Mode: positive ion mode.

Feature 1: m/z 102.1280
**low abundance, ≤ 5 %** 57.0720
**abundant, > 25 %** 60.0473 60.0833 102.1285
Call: Best ion formula, uncertain: C6H16N+. Much of the strong signal is not assigned to this ion. Retention time: 1.5 min.

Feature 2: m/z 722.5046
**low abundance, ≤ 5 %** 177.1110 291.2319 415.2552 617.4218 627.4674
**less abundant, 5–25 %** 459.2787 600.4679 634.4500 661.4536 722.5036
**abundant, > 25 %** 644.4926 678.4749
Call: Best ion formula, uncertain: C37H72NO12+. This scan alone may not settle the call. Retention time: 1.4 min.

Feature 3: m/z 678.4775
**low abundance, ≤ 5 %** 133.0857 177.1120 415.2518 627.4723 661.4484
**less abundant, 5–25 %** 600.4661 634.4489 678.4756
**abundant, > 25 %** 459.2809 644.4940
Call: Best ion formula, uncertain: C35H68NO11+. This scan alone may not settle the call. Much of the strong signal is not assigned to this ion. Retention time: 1.4 min.

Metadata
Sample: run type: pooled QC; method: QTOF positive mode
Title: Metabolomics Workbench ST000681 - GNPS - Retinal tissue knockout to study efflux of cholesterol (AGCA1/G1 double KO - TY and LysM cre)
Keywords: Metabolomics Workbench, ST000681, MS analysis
